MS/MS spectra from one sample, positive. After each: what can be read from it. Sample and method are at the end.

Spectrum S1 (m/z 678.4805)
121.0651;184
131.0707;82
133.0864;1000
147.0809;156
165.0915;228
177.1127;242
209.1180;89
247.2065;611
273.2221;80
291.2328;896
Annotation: [M+NH4]+ of C35H64O11; a weak lead is CCCCCCCCCc1ccc(OCCOCCOCCOCCOCCOCCOCCOCCOCCOCCO)cc1 or something close to it. Class: Phenol ethers. Retention 6.4 min.
Structure candidates for C35H64O11 [M+NH4]+, most likely first: 34% CCCCCCCCCc1ccc(OCCOCCOCCOCCOCCOCCOCCOCCOCCOCCO)cc1 | 6% CC(C)CC(C)CC(C)c1ccc(OCCOCCOCCOCCOCCOCCOCCOCCOCCOCCO)cc1 | 6% CCC(C)CCC(CC)c1ccc(OCCOCCOCCOCCOCCOCCOCCOCCOCCOCCO)cc1 | 4% CCCCCCC(C)(C)c1ccc(OCCOCCOCCOCCOCCOCCOCCOCCOCCOCCO)cc1 | 3% CC(C)CCCCCCc1ccc(OCCOCCOCCOCCOCCOCCOCCOCCOCCOCCO)cc1 | 47% other
Assigned peaks: m/z 121.0651 C8H9O+ | m/z 131.0707 C6H11O3+ | m/z 133.0864 C6H13O3+ | m/z 147.0809 C10H11O+ | m/z 165.0915 C10H13O2+ | m/z 177.1127 C8H17O4+ | m/z 209.1180 C12H17O3+ | m/z 247.2065 C17H27O+ | m/z 273.2221 C19H29O+ | m/z 291.2328 C19H31O2+

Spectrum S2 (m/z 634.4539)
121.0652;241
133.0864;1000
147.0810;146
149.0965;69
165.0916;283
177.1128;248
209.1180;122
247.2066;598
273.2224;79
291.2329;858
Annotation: [M+NH4]+ of C33H60O10; best candidate, uncertain: Nonoxynol-9, CCCCCCCCCc1ccc(OCCOCCOCCOCCOCCOCCOCCOCCOCCO)cc1. Class: Phenol ethers. Retention 6.5 min.
Structure candidates for C33H60O10 [M+NH4]+, most likely first: 52% Nonoxynol-9, CCCCCCCCCc1ccc(OCCOCCOCCOCCOCCOCCOCCOCCOCCO)cc1 | 7% CCC(C)CCC(CC)c1ccc(OCCOCCOCCOCCOCCOCCOCCOCCOCCO)cc1 | 6% CCC(C)CC(C)(CC)c1ccc(OCCOCCOCCOCCOCCOCCOCCOCCOCCO)cc1 | 5% CCCCCCC(C)(C)c1ccc(OCCOCCOCCOCCOCCOCCOCCOCCOCCO)cc1 | 30% other
Assigned peaks: m/z 121.0652 C8H9O+ | m/z 133.0864 C6H13O3+ | m/z 147.0810 C10H11O+ | m/z 149.0965 C10H13O+ | m/z 165.0916 C10H13O2+ | m/z 177.1128 C8H17O4+ | m/z 209.1180 C12H17O3+ | m/z 247.2066 C17H27O+ | m/z 273.2224 C19H29O+ | m/z 291.2329 C19H31O2+

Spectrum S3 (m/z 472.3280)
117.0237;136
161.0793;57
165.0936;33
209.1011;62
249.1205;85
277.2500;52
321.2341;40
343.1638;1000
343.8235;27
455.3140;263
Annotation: Composition C25H46NO7+; not identified further. This scan alone may not settle the call. Retention 6.5 min.

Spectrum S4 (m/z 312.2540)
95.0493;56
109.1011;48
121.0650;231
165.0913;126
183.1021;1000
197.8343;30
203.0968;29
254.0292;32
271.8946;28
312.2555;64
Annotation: Likely NP-40, CC(C)(C)CC(C)(C)c1ccc(OCCOCCO)cc1 (C18H30O3, [M+NH4]+). Retention 6.6 min.
Structure candidates for C18H30O3 [M+NH4]+, most likely first: 75% NP-40, CC(C)(C)CC(C)(C)c1ccc(OCCOCCO)cc1 | 25% other
Assigned peaks: m/z 95.0493 C6H7O+ | m/z 109.1011 C8H13+ | m/z 121.0650 C8H9O+ | m/z 165.0913 C10H13O2+ | m/z 183.1021 C10H15O3+ (*c1ccc(OCCOCCO)cc1) | m/z 312.2555 C18H34NO3+ (precursor)

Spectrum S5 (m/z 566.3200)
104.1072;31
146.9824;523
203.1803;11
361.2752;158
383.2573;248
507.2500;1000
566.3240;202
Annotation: Likely the lipid LPC 20:4 (C28H50NO7P, [M+Na]+). Retention 6.6 min.
Assigned peaks: m/z 146.9824 C2H5NaO4P+ | m/z 361.2752 C23H37O3+ | m/z 507.2500 C25H41NaO7P+ loss of C3H9N | m/z 566.3240 C28H50NNaO7P+ (precursor)

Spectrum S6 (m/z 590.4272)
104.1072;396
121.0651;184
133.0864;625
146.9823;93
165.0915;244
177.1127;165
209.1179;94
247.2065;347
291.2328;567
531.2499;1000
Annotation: Composition C31H60NO9+; not identified further. Class: Phenol ethers. Retention 6.6 min.
Assigned peaks: m/z 121.0651 C8H9O+ | m/z 165.0915 C10H13O2+ | m/z 209.1179 C12H17O3+ | m/z 247.2065 C17H27O+ | m/z 291.2328 C19H31O2+

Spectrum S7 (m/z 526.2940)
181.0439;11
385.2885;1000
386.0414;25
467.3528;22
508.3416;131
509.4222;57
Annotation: Best ion formula, uncertain: C27H45NO7P+. Class: Glycerophospholipids. This scan alone may not settle the call. Retention 6.6 min.
Assigned peaks: m/z 385.2885 C22H42O3P+

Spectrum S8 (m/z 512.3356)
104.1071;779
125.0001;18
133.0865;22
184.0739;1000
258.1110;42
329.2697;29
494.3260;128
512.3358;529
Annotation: Tentatively the lipid LPC 16:0;O (C24H50NO8P, [M+H]+). Retention 6.7 min.
Assigned peaks: m/z 104.1071 C5H14NO+ | m/z 184.0739 C5H15NO4P+ | m/z 258.1110 C8H21NO6P+ | m/z 494.3260 C24H49NO7P+ loss of H2O | m/z 512.3358 C24H51NO8P+ (precursor)

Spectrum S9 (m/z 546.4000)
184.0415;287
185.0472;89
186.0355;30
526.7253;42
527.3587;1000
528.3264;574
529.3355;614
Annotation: Composition C29H56NO8+; not identified further. This scan alone may not settle the call. Much of the strong signal is not assigned to this ion. Retention 6.7 min.

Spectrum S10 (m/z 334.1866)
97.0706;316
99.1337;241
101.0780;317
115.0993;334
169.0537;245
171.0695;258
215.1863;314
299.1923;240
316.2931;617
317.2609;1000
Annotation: Best ion formula, uncertain: C15H28NO7+. This scan alone may not settle the call. Much of the strong signal is not assigned to this ion. Retention 6.8 min.

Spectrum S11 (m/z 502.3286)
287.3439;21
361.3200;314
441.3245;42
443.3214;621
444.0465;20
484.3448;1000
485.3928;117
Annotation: Best ion formula, uncertain: C26H49NO6P+. This scan alone may not settle the call. Retention 6.9 min.

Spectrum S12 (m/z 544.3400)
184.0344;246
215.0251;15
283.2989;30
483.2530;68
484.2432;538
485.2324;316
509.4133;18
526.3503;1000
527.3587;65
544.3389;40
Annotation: Composition C28H51NO7P+; not identified further. This scan alone may not settle the call. Much of the strong signal is not assigned to this ion. Retention 7.0 min.

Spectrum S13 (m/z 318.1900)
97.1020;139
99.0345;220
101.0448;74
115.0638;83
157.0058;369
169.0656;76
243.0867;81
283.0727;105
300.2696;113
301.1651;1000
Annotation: Best ion formula, uncertain: C15H28NO6+. This scan alone may not settle the call. Retention 7.2 min.
Assigned peaks: m/z 97.1020 C7H13+ | m/z 169.0656 C12H9O+ | m/z 301.1651 C15H25O6+ loss of NH3

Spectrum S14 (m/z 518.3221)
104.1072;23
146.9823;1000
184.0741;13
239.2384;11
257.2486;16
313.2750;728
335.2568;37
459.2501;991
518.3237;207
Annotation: Tentatively the lipid LPC 16:0 (C24H50NO7P, [M+Na]+). Retention 7.2 min.
Assigned peaks: m/z 146.9823 C2H5NaO4P+ | m/z 313.2750 C19H37O3+ | m/z 459.2501 C21H41NaO7P+ loss of C3H9N | m/z 518.3237 C24H50NNaO7P+ (precursor)

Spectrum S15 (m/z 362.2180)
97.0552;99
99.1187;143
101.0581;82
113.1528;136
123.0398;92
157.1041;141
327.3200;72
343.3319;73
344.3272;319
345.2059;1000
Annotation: Composition C17H32NO7+; not identified further. This scan alone may not settle the call. Much of the strong signal is not assigned to this ion. Retention 7.4 min.

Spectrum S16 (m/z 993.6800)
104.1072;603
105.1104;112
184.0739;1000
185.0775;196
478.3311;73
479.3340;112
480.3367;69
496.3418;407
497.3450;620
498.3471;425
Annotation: Best ion formula, uncertain: C48H101N2O14P2+. What was isolated is the M+2 isotope of that ion. Retention 7.5 min.

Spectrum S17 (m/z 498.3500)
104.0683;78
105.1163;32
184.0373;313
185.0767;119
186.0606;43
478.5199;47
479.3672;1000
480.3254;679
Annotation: Best ion formula, uncertain: C24H51NO7P+. What was isolated is the M+2 isotope of that ion. Retention 7.6 min.

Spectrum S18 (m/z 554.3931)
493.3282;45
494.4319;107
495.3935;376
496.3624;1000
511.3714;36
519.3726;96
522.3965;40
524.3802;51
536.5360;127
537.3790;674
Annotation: Best ion formula, uncertain: C26H57N3O7P+. This scan alone may not settle the call. Retention 7.7 min.
Assigned peaks: m/z 495.3935 C25H56N2O5P+ loss of CHNO2

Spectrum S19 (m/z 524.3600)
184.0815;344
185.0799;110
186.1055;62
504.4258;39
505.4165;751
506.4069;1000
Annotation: Best ion formula, uncertain: C26H53NO7P+. What was isolated is the M+2 isotope of that ion. Retention 7.8 min.

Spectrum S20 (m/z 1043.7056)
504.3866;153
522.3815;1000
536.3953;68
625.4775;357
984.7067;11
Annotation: Composition C52H105N2O14P2+; not identified further. This scan alone may not settle the call. Much of the strong signal is not assigned to this ion. Retention 7.8 min.

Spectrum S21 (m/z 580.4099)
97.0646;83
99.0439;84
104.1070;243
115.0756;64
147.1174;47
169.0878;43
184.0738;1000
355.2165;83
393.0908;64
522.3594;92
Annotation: Best ion formula, uncertain: C28H59N3O7P+. This scan alone may not settle the call. Retention 7.8 min.
Assigned peaks: m/z 97.0646 C6H9O+ | m/z 99.0439 C5H7O2+ | m/z 104.1070 C5H14NO+ | m/z 115.0756 C6H11O2+ | m/z 147.1174 C11H15+ | m/z 184.0738 C5H15NO4P+

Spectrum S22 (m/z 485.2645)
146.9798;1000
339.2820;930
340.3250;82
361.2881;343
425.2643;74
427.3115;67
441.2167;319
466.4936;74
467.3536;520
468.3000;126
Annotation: Composition C23H43NaO7P+; not identified further. This scan alone may not settle the call. Retention 7.8 min.

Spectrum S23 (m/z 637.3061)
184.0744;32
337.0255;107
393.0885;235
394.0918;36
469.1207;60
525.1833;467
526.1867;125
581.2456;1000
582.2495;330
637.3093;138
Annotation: Best ion formula, uncertain: C33H51O8P2+. Retention 7.8 min.
Assigned peaks: m/z 393.0885 C15H23O8P2+ | m/z 469.1207 C21H27O8P2+ | m/z 525.1833 C25H35O8P2+ | m/z 581.2456 C29H43O8P2+ loss of C4H8 | m/z 637.3093 C33H51O8P2+ (precursor)

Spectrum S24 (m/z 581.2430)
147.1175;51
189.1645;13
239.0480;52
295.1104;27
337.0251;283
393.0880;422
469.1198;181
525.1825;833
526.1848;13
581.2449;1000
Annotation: Losses from the precursor: C4H8 to 525.1825. Fragments with one fitting formula: 147.1175 C11H15+. Candidate ion formulas, none certain: C29H43O8P2+, score 0.12. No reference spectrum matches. Retention 7.9 min.

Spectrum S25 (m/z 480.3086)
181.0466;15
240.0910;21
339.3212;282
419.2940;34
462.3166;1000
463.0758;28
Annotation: Best ion formula, uncertain: C23H47NO7P+. This scan alone may not settle the call. Much of the strong signal is not assigned to this ion. Retention 8.0 min.

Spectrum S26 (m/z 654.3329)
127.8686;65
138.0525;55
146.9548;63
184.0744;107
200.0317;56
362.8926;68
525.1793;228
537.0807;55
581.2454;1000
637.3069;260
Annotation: Best ion formula, uncertain: C33H54NO8P2+. Retention 8.0 min.
Structure candidates for C33H50O8P2 [M+NH4]+, most likely first: 33% CC(C)(C)c1ccc(OP2(=O)OCC3(CO2)COP(=O)(Oc2ccc(C(C)(C)C)cc2C(C)(C)C)OC3)c(C(C)(C)C)c1 | 67% other
Assigned peaks: m/z 184.0744 C5H15NO4P+ | m/z 525.1793 C25H35O8P2+ | m/z 581.2454 C29H43O8P2+ loss of C4H11N | m/z 637.3069 C33H51O8P2+ loss of NH3

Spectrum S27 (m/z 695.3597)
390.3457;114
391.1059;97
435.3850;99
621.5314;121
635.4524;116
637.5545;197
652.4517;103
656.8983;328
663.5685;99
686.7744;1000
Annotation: Best ion formula, uncertain: C35H57N2O8P2+. This ion alone may not settle the call. Much of the strong signal is not assigned to this ion. Retention 8.1 min.

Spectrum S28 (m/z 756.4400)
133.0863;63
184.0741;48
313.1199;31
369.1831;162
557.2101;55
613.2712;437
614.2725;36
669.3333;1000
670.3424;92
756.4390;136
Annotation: Fragments with one fitting formula: 133.0863 C6H13O3+. Candidate ion formulas, none certain: C36H70NO11S2+, score 0.45. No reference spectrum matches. Retention 8.2 min.

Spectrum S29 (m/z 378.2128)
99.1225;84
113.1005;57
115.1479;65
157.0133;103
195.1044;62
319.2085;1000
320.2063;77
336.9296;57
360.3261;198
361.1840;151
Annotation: Best ion formula, uncertain: C17H32NO8+. This scan alone may not settle the call. Retention 8.3 min.

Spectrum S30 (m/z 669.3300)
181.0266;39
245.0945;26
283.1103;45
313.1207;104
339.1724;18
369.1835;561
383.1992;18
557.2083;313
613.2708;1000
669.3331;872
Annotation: Candidate ion formulas, none certain: C41H46N2NaO5+, score 0.38. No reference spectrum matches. Retention 8.3 min.

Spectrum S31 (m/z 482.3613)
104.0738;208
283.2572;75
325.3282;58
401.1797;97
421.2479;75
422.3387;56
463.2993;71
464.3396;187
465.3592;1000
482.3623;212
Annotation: Likely the lipid LPC O-16:0 (C24H52NO6P, [M+H]+). This scan alone may not settle the call. Retention 8.4 min.
Assigned peaks: m/z 422.3387 C22H49NO4P+ loss of C2H4O2 | m/z 482.3623 C24H53NO6P+ (precursor)

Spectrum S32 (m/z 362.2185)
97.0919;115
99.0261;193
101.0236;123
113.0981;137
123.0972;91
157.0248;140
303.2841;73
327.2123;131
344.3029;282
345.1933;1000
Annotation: Composition C17H32NO7+; not identified further. This scan alone may not settle the call. Retention 8.5 min.

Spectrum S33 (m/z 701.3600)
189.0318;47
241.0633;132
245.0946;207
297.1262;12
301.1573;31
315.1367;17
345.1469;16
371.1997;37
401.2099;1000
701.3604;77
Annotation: Best ion formula, uncertain: C35H59O10P2+. Retention 8.6 min.
Assigned peaks: m/z 189.0318 C7H10O4P+ | m/z 241.0633 C11H14O4P+ | m/z 245.0946 C11H18O4P+ | m/z 401.2099 C20H34O6P+ | m/z 701.3604 C35H59O10P2+ (precursor)

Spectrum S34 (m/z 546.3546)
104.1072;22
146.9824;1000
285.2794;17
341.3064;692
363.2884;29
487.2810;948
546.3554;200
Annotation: Likely the lipid LPC 18:0 (C26H54NO7P, [M+Na]+). Retention 8.8 min.
Assigned peaks: m/z 146.9824 C2H5NaO4P+ | m/z 341.3064 C21H41O3+ | m/z 487.2810 C23H45NaO7P+ loss of C3H9N | m/z 546.3554 C26H54NNaO7P+ (precursor)

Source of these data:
Instrument: LTQ Velos ETD
Study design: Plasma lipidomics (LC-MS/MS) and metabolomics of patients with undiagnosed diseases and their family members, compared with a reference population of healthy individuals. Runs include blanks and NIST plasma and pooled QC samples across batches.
Method: LC-MS/MS lipidomics, positive mode
Run type: pooled QC
Study: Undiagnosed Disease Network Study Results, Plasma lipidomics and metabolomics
